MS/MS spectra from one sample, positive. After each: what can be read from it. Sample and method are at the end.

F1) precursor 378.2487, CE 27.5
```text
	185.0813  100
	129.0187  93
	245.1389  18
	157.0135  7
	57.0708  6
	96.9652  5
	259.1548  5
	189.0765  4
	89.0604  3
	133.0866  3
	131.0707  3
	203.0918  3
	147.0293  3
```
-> [M+NH4]+ of C18H32O7, probably Tributyl citrate, CCCCOC(=O)CC(O)(CC(=O)OCCCC)C(=O)OCCCC. Class: Carboxylic acids and derivatives. (p = 0.72). Eluted at 207 s.
Ranked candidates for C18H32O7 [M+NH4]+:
Tributyl citrate, CCCCOC(=O)CC(O)(CC(=O)OCCCC)C(=O)OCCCC (72%)
tris(2-methylpropyl) 2-hydroxypropane-1,2,3-tricarboxylate, CC(C)COC(=O)CC(O)(CC(=O)OCC(C)C)C(=O)OCC(C)C (5%)
dibutyl 2-(1-butylperoxyethenyl)-2-hydroxybutanedioate, C=C(OOCCCC)C(O)(CC(=O)OCCCC)C(=O)OCCCC (3%)
none of these (20%)
Assigned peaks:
259.1548: C13H23O5+ loss of C5H13NO2
245.1389: C12H21O5+ (piece *C(O)(CC(=O)OCCCC)C(=O)OCCCC)
189.0765: C8H13O5+ loss of C10H23NO2
185.0813: C9H13O4+ loss of C9H23NO3
157.0135: C6H5O5+
129.0187: C5H5O4+
57.0708: C4H9+ (piece *CCCC)

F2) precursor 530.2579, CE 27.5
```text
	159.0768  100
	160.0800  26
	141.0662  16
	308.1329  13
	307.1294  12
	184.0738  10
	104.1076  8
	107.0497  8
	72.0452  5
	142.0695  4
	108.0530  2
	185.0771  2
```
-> Ion C28H37N2O8+, likely [M+H]+ of C28H36N2O8; structure open. What was isolated is the M+1 isotope of that ion. (p = 0.84) The spectrum may be mixed. Eluted at 207 s.

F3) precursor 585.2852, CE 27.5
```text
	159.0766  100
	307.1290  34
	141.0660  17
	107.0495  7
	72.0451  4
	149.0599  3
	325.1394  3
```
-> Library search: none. No formula scored well. Low-mass fragments fit 159.0766 C6H11N2O3+, 141.0660 C6H9N2O2+, 107.0495 C7H7O+. The spectrum may be mixed. Eluted at 208 s.

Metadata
Species: Homo sapiens
MS platform: Thermo Q Exactive Orbitrap
Study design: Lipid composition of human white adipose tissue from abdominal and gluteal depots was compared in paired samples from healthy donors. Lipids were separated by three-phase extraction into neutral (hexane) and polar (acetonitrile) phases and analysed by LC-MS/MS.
Material: adipose tissue
Clinical group: healthy
Extract: acetonitrile phase (polar lipids)
Sample metadata: extraction phase: ACN; chromatography: Reversed phase; Thermo Accucore C18 (150 x 2.1mm,2.6um)
Study: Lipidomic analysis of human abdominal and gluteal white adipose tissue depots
